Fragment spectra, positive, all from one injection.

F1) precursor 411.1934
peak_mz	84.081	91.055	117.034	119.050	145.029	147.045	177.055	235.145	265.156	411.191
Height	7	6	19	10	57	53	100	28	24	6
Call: Likely COc1cc(C=CC(=O)NCCCCNC(=O)C=Cc2ccc(O)cc2)ccc1O (C23H26N2O5, [M+H]+). tR 285 s.
Ranked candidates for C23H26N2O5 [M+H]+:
  COc1cc(C=CC(=O)NCCCCNC(=O)C=Cc2ccc(O)cc2)ccc1O (0.72)
  Coumaroyl feruloylputrescine, COc1cc(C=CC(=O)N(CCCCN)C(=O)C=Cc2ccc(O)cc2)ccc1O (0.04)
  other (0.24)
Peak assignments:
  84.081: C5H10N+
  91.055: C7H7+ benzyl/tropylium
  117.034: C8H5O+
  119.050: C8H7O+ from *C=Cc1ccc(O)cc1
  145.029: C9H5O2+
  147.045: C9H7O2+ coumaroyl acylium
  177.055: C10H9O3+ feruloyl acylium
  235.145: C13H19N2O2+ from *NCCCCNC(=O)C=Cc1ccc(O)cc1
  265.156: C14H21N2O3+
  411.191: precursor

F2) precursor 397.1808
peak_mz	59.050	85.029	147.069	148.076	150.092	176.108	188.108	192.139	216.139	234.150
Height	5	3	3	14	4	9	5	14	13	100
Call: Ion formula probably C19H29N2O5S+. tR 286 s.
Peak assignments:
  59.050: C3H7O+
  148.076: C9H10NO+
  150.092: C9H12NO+
  176.108: C11H14NO+
  188.108: C12H14NO+
  192.139: C12H18NO+
  216.139: C14H18NO+
  234.150: C14H20NO2+

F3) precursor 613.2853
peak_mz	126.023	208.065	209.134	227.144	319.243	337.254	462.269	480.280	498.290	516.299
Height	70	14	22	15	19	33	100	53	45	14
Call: Tentatively 3-Sulfocholyltaurine, CC(CCC(=O)NCCS(=O)(=O)O)C1CCC2C3C(O)CC4CC(OS(=O)(=O)O)CCC4(C)C3CC(O)C12C or a related isomer (C26H45NO10S2, [M+NH4]+). tR 287 s.
Ranked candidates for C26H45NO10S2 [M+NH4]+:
  3-Sulfocholyltaurine, CC(CCC(=O)NCCS(=O)(=O)O)C1CCC2C3C(O)CC4CC(OS(=O)(=O)O)CCC4(C)C3CC(O)C12C (0.26)
  CC(CCC(=O)NCCS(=O)(=O)O)C1CCC2C3C(OS(=O)(=O)O)CC4CC(O)CCC4(C)C3CC(O)C12C (0.16)
  other (0.58)
Peak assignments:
  126.023: C2H8NO3S+
  208.065: C7H14NO4S+
  227.144: C16H19O+
  498.290: C23H48NO6S2+
  516.299: C26H46NO7S+

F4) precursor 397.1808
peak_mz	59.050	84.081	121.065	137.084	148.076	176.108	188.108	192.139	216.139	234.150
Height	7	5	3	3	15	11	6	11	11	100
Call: Ion formula probably C19H29N2O5S+. tR 289 s.
Peak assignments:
  59.050: C3H7O+
  84.081: C5H10N+
  148.076: C9H10NO+
  176.108: C11H14NO+
  188.108: C12H14NO+
  192.139: C12H18NO+
  216.139: C14H18NO+
  234.150: C14H20NO2+

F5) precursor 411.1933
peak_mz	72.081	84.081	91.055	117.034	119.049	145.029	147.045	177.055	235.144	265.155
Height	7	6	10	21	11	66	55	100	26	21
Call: Likely COc1cc(C=CC(=O)NCCCCNC(=O)C=Cc2ccc(O)cc2)ccc1O (C23H26N2O5, [M+H]+). Class: Cinnamic acids and derivatives. tR 289 s.
Ranked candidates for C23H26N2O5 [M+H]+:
  COc1cc(C=CC(=O)NCCCCNC(=O)C=Cc2ccc(O)cc2)ccc1O (0.72)
  Coumaroyl feruloylputrescine, COc1cc(C=CC(=O)N(CCCCN)C(=O)C=Cc2ccc(O)cc2)ccc1O (0.04)
  other (0.24)
Peak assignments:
  72.081: C4H10N+
  84.081: C5H10N+
  91.055: C7H7+ benzyl/tropylium
  117.034: C8H5O+
  119.049: C8H7O+ from *C=Cc1ccc(O)cc1
  145.029: C9H5O2+
  147.045: C9H7O2+ coumaroyl acylium
  177.055: C10H9O3+ feruloyl acylium
  235.144: C13H19N2O2+ from *NCCCCNC(=O)C=Cc1ccc(O)cc1
  265.155: C14H21N2O3+

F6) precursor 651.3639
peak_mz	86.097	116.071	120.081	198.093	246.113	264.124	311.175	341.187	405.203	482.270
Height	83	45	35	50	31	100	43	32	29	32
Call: C32H51N4O10+; most likely C32H50N4O10 as [M+H]+. No structure assigned. tR 290 s.
Peak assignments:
  86.097: C5H12N+
  116.071: C5H10NO2+
  120.081: C8H10N+
  198.093: C13H12NO+
  246.113: C14H16NO3+
  264.124: C14H18NO4+
  311.175: C19H23N2O2+
  341.187: C20H25N2O3+
  405.203: C21H29N2O6+
  482.270: C20H40N3O10+

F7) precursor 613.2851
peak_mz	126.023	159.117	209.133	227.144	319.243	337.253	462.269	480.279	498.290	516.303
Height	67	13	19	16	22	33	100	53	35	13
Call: Tentatively 3-Sulfocholyltaurine, CC(CCC(=O)NCCS(=O)(=O)O)C1CCC2C3C(O)CC4CC(OS(=O)(=O)O)CCC4(C)C3CC(O)C12C or a related isomer (C26H45NO10S2, [M+NH4]+). Class: Steroids and steroid derivatives. tR 291 s.
Ranked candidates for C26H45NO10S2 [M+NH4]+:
  3-Sulfocholyltaurine, CC(CCC(=O)NCCS(=O)(=O)O)C1CCC2C3C(O)CC4CC(OS(=O)(=O)O)CCC4(C)C3CC(O)C12C (0.26)
  CC(CCC(=O)NCCS(=O)(=O)O)C1CCC2C3C(OS(=O)(=O)O)CC4CC(O)CCC4(C)C3CC(O)C12C (0.16)
  other (0.58)
Peak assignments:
  126.023: C2H8NO3S+
  159.117: C12H15+
  227.144: C16H19O+
  462.269: C22H40NO9+
  480.279: C22H42NO10+
  498.290: C23H48NO6S2+
  516.303: C26H46NO7S+

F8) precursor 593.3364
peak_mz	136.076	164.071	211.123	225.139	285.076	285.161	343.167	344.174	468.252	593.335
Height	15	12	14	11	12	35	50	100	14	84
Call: C33H45N4O6+; most likely C33H44N4O6 as [M+H]+. No structure assigned. tR 292 s.
Ranked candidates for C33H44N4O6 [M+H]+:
  CCC1=C(C)C(CC2=NC(=Cc3[nH]c(CC4NC(=O)C(C)C4CC)c(C)c3CCC(=O)O)C(CCC(=O)O)=C2C)NC1=O (in silico) (0.17)
  other (0.83)
Peak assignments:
  136.076: C8H10NO+
  164.071: C9H10NO2+
  211.123: C14H15N2+
  225.139: C15H17N2+
  285.161: C17H21N2O2+
  343.167: C19H23N2O4+
  344.174: C19H24N2O4+•
  593.335: precursor

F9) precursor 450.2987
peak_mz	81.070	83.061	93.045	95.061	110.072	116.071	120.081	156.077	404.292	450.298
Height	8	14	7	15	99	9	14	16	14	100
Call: C24H40N3O5+; most likely C24H39N3O5 as [M+H]+. No structure assigned. tR 293 s.
Peak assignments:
  81.070: C6H9+
  83.061: C4H7N2+
  93.045: C5H5N2+
  95.061: C5H7N2+
  110.072: C5H8N3+
  116.071: C5H10NO2+
  120.081: C8H10N+
  156.077: C6H10N3O2+
  404.292: C23H38N3O3+
  450.298: precursor

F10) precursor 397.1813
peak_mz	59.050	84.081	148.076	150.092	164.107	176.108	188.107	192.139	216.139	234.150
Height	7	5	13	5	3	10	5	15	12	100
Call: Ion formula probably C19H29N2O5S+. tR 293 s.
Peak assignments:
  59.050: C3H7O+
  84.081: C5H10N+
  148.076: C9H10NO+
  150.092: C9H12NO+
  176.108: C11H14NO+
  188.107: C12H14NO+
  192.139: C12H18NO+
  216.139: C14H18NO+
  234.150: C14H20NO2+

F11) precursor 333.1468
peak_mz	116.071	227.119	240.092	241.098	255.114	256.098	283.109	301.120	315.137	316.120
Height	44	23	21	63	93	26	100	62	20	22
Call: Ion formula probably C17H21N2O5+. tR 293 s.
Ranked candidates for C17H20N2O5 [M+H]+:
  COC(=O)CCCCc1ncc(C(=O)O)n1-c1ccccc1OC (0.07)
  COC(=O)C1C(c2ccc(OC)cc2)c2c([nH][nH]c2=O)CC1(C)O (0.06)
  other (0.87)
Peak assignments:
  116.071: C5H10NO2+
  227.119: C14H15N2O+
  240.092: C14H12N2O2+•
  241.098: C14H13N2O2+
  255.114: C15H15N2O2+
  256.098: C15H14NO3+
  283.109: C16H15N2O3+
  301.120: C16H17N2O4+
  315.137: C17H19N2O4+
  316.120: C17H18NO5+

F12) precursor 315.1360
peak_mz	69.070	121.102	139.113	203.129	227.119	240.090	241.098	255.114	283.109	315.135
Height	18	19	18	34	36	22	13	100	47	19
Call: C17H19N2O4+; most likely C17H18N2O4 as [M+H]+. No structure assigned. tR 294 s.
Peak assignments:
  69.070: C5H9+
  121.102: C9H13+
  139.113: C9H15O+
  227.119: C14H15N2O+
  240.090: C14H12N2O2+•
  241.098: C14H13N2O2+
  255.114: C15H15N2O2+
  283.109: C16H15N2O3+
  315.135: precursor

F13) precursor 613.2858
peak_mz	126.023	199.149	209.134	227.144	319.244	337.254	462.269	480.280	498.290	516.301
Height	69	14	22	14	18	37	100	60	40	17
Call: Tentatively 3-Sulfocholyltaurine, CC(CCC(=O)NCCS(=O)(=O)O)C1CCC2C3C(O)CC4CC(OS(=O)(=O)O)CCC4(C)C3CC(O)C12C or a related isomer (C26H45NO10S2, [M+NH4]+). tR 294 s.
Ranked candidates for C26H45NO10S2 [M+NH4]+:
  3-Sulfocholyltaurine, CC(CCC(=O)NCCS(=O)(=O)O)C1CCC2C3C(O)CC4CC(OS(=O)(=O)O)CCC4(C)C3CC(O)C12C (0.26)
  CC(CCC(=O)NCCS(=O)(=O)O)C1CCC2C3C(OS(=O)(=O)O)CC4CC(O)CCC4(C)C3CC(O)C12C (0.16)
  other (0.58)
Peak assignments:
  126.023: C2H8NO3S+
  199.149: C15H19+
  227.144: C16H19O+
  498.290: C23H48NO6S2+
  516.301: C26H46NO7S+

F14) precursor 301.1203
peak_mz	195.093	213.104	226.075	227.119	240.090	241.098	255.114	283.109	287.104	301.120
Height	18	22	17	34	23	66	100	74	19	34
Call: C16H17N2O4+; most likely C16H16N2O4 as [M+H]+. No structure assigned. tR 295 s.
Ranked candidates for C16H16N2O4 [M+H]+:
  C=CC1=C(C)C(=CC2=NC(=O)C(CCC(=O)O)=C2C)NC1=O (0.15)
  other (0.85)
Peak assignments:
  195.093: C13H11N2+
  213.104: C13H13N2O+
  226.075: C13H10N2O2+•
  227.119: C14H15N2O+
  240.090: C14H12N2O2+•
  241.098: C14H13N2O2+
  255.114: C15H15N2O2+
  283.109: C16H15N2O3+
  287.104: C15H15N2O4+
  301.120: precursor

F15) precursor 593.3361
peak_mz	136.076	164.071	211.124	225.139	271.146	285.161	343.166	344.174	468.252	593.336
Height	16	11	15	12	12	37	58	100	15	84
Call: C33H45N4O6+; most likely C33H44N4O6 as [M+H]+. No structure assigned. tR 296 s.
Ranked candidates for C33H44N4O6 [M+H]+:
  CCC1=C(C)C(CC2=NC(=Cc3[nH]c(CC4NC(=O)C(C)C4CC)c(C)c3CCC(=O)O)C(CCC(=O)O)=C2C)NC1=O (in silico) (0.17)
  other (0.83)
Peak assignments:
  136.076: C8H10NO+
  164.071: C9H10NO2+
  211.124: C14H15N2+
  225.139: C15H17N2+
  271.146: C16H19N2O2+
  285.161: C17H21N2O2+
  343.166: C19H23N2O4+
  344.174: C19H24N2O4+•
  593.336: precursor

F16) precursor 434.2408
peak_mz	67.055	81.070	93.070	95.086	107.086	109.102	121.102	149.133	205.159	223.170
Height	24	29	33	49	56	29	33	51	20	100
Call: C20H36NO9+; most likely C20H32O9 as [M+NH4]+. No structure assigned. tR 297 s.
Peak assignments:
  67.055: C5H7+
  81.070: C6H9+
  93.070: C7H9+
  95.086: C7H11+
  107.086: C8H11+
  109.102: C8H13+
  121.102: C9H13+
  149.133: C11H17+
  205.159: C14H21O+
  223.170: C14H23O2+

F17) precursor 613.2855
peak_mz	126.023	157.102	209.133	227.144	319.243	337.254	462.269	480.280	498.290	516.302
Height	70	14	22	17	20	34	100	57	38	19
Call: Tentatively 3-Sulfocholyltaurine, CC(CCC(=O)NCCS(=O)(=O)O)C1CCC2C3C(O)CC4CC(OS(=O)(=O)O)CCC4(C)C3CC(O)C12C or a related isomer (C26H45NO10S2, [M+NH4]+). tR 298 s.
Ranked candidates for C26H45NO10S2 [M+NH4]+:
  3-Sulfocholyltaurine, CC(CCC(=O)NCCS(=O)(=O)O)C1CCC2C3C(O)CC4CC(OS(=O)(=O)O)CCC4(C)C3CC(O)C12C (0.26)
  CC(CCC(=O)NCCS(=O)(=O)O)C1CCC2C3C(OS(=O)(=O)O)CC4CC(O)CCC4(C)C3CC(O)C12C (0.16)
  other (0.58)
Peak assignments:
  126.023: C2H8NO3S+
  157.102: C12H13+
  227.144: C16H19O+
  462.269: C22H40NO9+
  498.290: C23H48NO6S2+
  516.302: C26H46NO7S+

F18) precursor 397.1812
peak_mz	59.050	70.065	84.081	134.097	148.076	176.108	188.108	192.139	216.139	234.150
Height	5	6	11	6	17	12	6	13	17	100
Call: Ion formula probably C19H29N2O5S+. tR 298 s.
Peak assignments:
  59.050: C3H7O+
  70.065: C4H8N+
  84.081: C5H10N+
  134.097: C9H12N+
  148.076: C9H10NO+
  176.108: C11H14NO+
  188.108: C12H14NO+
  192.139: C12H18NO+
  216.139: C14H18NO+
  234.150: C14H20NO2+

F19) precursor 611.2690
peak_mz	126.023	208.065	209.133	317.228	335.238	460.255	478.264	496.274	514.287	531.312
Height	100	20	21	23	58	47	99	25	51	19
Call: C26H47N2O10S2+; most likely C26H43NO10S2 as [M+NH4]+. No structure assigned. tR 298 s.
Ranked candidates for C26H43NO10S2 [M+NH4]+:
  CC(CCC(=O)NCCS(=O)(=O)O)C1CCC2C3C(=O)CC4CC(OS(=O)(=O)O)CCC4(C)C3CC(O)C12C (in silico) (0.06)
  CC(CCC(=O)NCCS(=O)(=O)O)C1CCC2C3C(OS(=O)(=O)O)CC4CC(=O)CCC4(C)C3CC(O)C12C (in silico) (0.04)
  other (0.90)
Peak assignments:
  126.023: C2H8NO3S+
  208.065: C7H14NO4S+
  514.287: C26H44NO7S+
  531.312: C26H47N2O7S+

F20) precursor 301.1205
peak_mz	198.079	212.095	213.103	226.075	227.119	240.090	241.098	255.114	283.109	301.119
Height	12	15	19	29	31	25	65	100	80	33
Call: C16H17N2O4+; most likely C16H16N2O4 as [M+H]+. No structure assigned. tR 299 s.
Ranked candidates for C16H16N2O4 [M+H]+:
  C=CC1=C(C)C(=CC2=NC(=O)C(CCC(=O)O)=C2C)NC1=O (0.15)
  other (0.85)
Peak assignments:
  198.079: C12H10N2O+•
  212.095: C13H12N2O+•
  213.103: C13H13N2O+
  226.075: C13H10N2O2+•
  227.119: C14H15N2O+
  240.090: C14H12N2O2+•
  241.098: C14H13N2O2+
  255.114: C15H15N2O2+
  283.109: C16H15N2O3+
  301.119: precursor

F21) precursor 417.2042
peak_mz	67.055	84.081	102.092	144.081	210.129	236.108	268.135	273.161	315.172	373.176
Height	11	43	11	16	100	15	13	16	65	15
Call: Ion formula probably C22H29N2O6+. tR 299 s.
Peak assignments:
  67.055: C5H7+
  84.081: C5H10N+
  102.092: C5H12NO+
  144.081: C10H10N+
  210.129: C15H16N+
  236.108: C16H14NO+
  268.135: C17H18NO2+
  273.161: C16H21N2O2+
  315.172: C18H23N2O3+
  373.176: C20H25N2O5+

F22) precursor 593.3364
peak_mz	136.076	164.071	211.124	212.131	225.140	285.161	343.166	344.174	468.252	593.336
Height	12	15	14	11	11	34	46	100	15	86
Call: C33H45N4O6+; most likely C33H44N4O6 as [M+H]+. No structure assigned. tR 300 s.
Ranked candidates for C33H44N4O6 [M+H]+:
  CCC1=C(C)C(CC2=NC(=Cc3[nH]c(CC4NC(=O)C(C)C4CC)c(C)c3CCC(=O)O)C(CCC(=O)O)=C2C)NC1=O (in silico) (0.17)
  other (0.83)
Peak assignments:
  136.076: C8H10NO+
  164.071: C9H10NO2+
  211.124: C14H15N2+
  212.131: C14H16N2+•
  225.140: C15H17N2+
  285.161: C17H21N2O2+
  343.166: C19H23N2O4+
  344.174: C19H24N2O4+•
  593.336: precursor

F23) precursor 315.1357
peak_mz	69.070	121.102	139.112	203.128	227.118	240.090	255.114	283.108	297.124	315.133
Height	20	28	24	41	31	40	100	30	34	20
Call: C17H19N2O4+; most likely C17H18N2O4 as [M+H]+. No structure assigned. tR 301 s.
Ranked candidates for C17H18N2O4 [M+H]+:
  DMCM, CCc1c(C(=O)OC)ncc2[nH]c3cc(OC)c(OC)cc3c12 (0.26)
  other (0.74)
Peak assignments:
  69.070: C5H9+
  121.102: C9H13+
  139.112: C9H15O+
  227.118: C14H15N2O+
  240.090: C14H12N2O2+•
  255.114: C15H15N2O2+
  283.108: C16H15N2O3+
  297.124: C17H17N2O3+
  315.133: precursor

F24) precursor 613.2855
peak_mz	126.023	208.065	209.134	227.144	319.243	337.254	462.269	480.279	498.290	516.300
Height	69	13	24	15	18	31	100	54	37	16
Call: Tentatively 3-Sulfocholyltaurine, CC(CCC(=O)NCCS(=O)(=O)O)C1CCC2C3C(O)CC4CC(OS(=O)(=O)O)CCC4(C)C3CC(O)C12C or a related isomer (C26H45NO10S2, [M+NH4]+). Class: Steroids and steroid derivatives. tR 302 s.
Ranked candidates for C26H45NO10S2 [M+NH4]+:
  3-Sulfocholyltaurine, CC(CCC(=O)NCCS(=O)(=O)O)C1CCC2C3C(O)CC4CC(OS(=O)(=O)O)CCC4(C)C3CC(O)C12C (0.26)
  CC(CCC(=O)NCCS(=O)(=O)O)C1CCC2C3C(OS(=O)(=O)O)CC4CC(O)CCC4(C)C3CC(O)C12C (0.16)
  other (0.58)
Peak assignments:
  126.023: C2H8NO3S+
  208.065: C7H14NO4S+
  227.144: C16H19O+
  462.269: C22H40NO9+
  480.279: C22H42NO10+
  498.290: C23H48NO6S2+
  516.300: C26H46NO7S+

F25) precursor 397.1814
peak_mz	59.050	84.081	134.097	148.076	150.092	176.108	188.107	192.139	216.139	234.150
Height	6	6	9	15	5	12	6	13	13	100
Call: Ion formula probably C19H29N2O5S+. tR 302 s.
Peak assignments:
  59.050: C3H7O+
  84.081: C5H10N+
  134.097: C9H12N+
  148.076: C9H10NO+
  150.092: C9H12NO+
  176.108: C11H14NO+
  188.107: C12H14NO+
  192.139: C12H18NO+
  216.139: C14H18NO+
  234.150: C14H20NO2+

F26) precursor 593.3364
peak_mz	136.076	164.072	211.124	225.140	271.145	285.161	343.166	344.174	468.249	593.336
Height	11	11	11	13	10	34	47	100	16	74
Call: C33H45N4O6+; most likely C33H44N4O6 as [M+H]+. No structure assigned. tR 303 s.
Ranked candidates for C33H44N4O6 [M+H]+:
  CCC1=C(C)C(CC2=NC(=Cc3[nH]c(CC4NC(=O)C(C)C4CC)c(C)c3CCC(=O)O)C(CCC(=O)O)=C2C)NC1=O (in silico) (0.17)
  other (0.83)
Peak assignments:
  136.076: C8H10NO+
  164.072: C9H10NO2+
  211.124: C14H15N2+
  225.140: C15H17N2+
  271.145: C16H19N2O2+
  285.161: C17H21N2O2+
  343.166: C19H23N2O4+
  344.174: C19H24N2O4+•
  468.249: C26H34N3O5+
  593.336: precursor

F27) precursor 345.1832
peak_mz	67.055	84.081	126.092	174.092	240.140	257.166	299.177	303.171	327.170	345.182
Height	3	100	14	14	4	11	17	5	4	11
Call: Ion formula probably C19H25N2O4+. tR 304 s.
Peak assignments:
  84.081: C5H10N+
  126.092: C7H12NO+
  174.092: C11H12NO+
  257.166: C16H21N2O+
  299.177: C18H23N2O2+
  303.171: C17H23N2O3+
  345.182: precursor

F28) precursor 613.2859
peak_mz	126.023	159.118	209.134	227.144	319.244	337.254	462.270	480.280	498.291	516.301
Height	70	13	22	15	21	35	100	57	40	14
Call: Tentatively 3-Sulfocholyltaurine, CC(CCC(=O)NCCS(=O)(=O)O)C1CCC2C3C(O)CC4CC(OS(=O)(=O)O)CCC4(C)C3CC(O)C12C or a related isomer (C26H45NO10S2, [M+NH4]+). tR 305 s.
Ranked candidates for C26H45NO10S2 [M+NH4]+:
  3-Sulfocholyltaurine, CC(CCC(=O)NCCS(=O)(=O)O)C1CCC2C3C(O)CC4CC(OS(=O)(=O)O)CCC4(C)C3CC(O)C12C (0.26)
  CC(CCC(=O)NCCS(=O)(=O)O)C1CCC2C3C(OS(=O)(=O)O)CC4CC(O)CCC4(C)C3CC(O)C12C (0.16)
  other (0.58)
Peak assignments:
  126.023: C2H8NO3S+
  159.118: C12H15+
  227.144: C16H19O+
  498.291: C23H48NO6S2+
  516.301: C26H46NO7S+

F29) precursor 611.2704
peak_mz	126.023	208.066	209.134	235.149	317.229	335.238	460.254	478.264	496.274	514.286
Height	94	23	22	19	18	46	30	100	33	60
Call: C26H47N2O10S2+; most likely C26H43NO10S2 as [M+NH4]+. No structure assigned. tR 306 s.
Ranked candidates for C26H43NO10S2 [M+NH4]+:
  CC(CCC(=O)NCCS(=O)(=O)O)C1CCC2C3C(=O)CC4CC(OS(=O)(=O)O)CCC4(C)C3CC(O)C12C (in silico) (0.06)
  CC(CCC(=O)NCCS(=O)(=O)O)C1CCC2C3C(OS(=O)(=O)O)CC4CC(=O)CCC4(C)C3CC(O)C12C (in silico) (0.04)
  other (0.90)
Peak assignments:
  126.023: C2H8NO3S+
  208.066: C7H14NO4S+
  209.134: C16H17+
  514.286: C26H44NO7S+

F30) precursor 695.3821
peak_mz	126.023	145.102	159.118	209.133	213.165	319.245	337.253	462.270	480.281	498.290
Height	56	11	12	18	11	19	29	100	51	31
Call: Tentatively CC(CCC(=O)NCCS(=O)(=O)O)C1CCC2C3C(O)CC4CC(OC5OC(CO)C(O)C(O)C5O)CCC4(C)C3CC(O)C12C or a related isomer (C32H55NO12S, [M+NH4]+). tR 306 s.
Ranked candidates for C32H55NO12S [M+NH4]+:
  CC(CCC(=O)NCCS(=O)(=O)O)C1CCC2C3C(O)CC4CC(OC5OC(CO)C(O)C(O)C5O)CCC4(C)C3CC(O)C12C (0.20)
  other (0.80)
Peak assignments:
  126.023: C2H8NO3S+
  145.102: C11H13+
  159.118: C12H15+
  213.165: C16H21+
  462.270: C22H40NO9+
  480.281: C22H42NO10+

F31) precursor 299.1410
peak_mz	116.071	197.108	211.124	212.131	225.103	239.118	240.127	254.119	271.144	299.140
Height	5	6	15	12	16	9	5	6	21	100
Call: C17H19N2O3+; most likely C17H18N2O3 as [M+H]+. No structure assigned. tR 307 s.
Peak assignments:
  116.071: C5H10NO2+
  197.108: C13H13N2+
  211.124: C14H15N2+
  212.131: C14H16N2+•
  225.103: C14H13N2O+
  239.118: C15H15N2O+
  240.127: C15H16N2O+•
  254.119: C16H16NO2+
  271.144: C16H19N2O2+
  299.140: precursor

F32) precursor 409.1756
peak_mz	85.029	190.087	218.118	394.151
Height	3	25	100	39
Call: Ion formula probably C23H25N2O5+. This ion alone may not settle the call. tR 307 s.
Peak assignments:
  190.087: C11H12NO2+
  218.118: C13H16NO2+
  394.151: C22H22N2O5+•

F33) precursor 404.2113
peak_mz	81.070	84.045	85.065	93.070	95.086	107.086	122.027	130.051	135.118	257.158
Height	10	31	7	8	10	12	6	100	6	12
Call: Ion formula probably C22H30NO6+. The call may need more than this one scan. tR 307 s.
Peak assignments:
  81.070: C6H9+
  85.065: C5H9O+
  93.070: C7H9+
  95.086: C7H11+
  107.086: C8H11+
  135.118: C10H15+

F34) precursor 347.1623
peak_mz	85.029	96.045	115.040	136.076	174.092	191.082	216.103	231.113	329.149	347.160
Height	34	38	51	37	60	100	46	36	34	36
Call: Ion formula probably C18H23N2O5+. tR 308 s.
Peak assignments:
  85.029: C4H5O2+
  96.045: C5H6NO+
  115.040: C5H7O3+
  136.076: C8H10NO+
  174.092: C11H12NO+
  191.082: C10H11N2O2+
  216.103: C13H14NO2+
  231.113: C13H15N2O2+
  329.149: C18H21N2O4+
  347.160: precursor

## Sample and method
Organism or sample type: Mus musculus
Acquired on: Q Exactive
Study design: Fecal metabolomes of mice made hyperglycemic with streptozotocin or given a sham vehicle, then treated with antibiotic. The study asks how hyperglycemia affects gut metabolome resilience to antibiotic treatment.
Material: feces
Method: Q Exactive
Strain: C57BL/6J
Data set: Hyperglycemic Gut Antibiotic Resilience
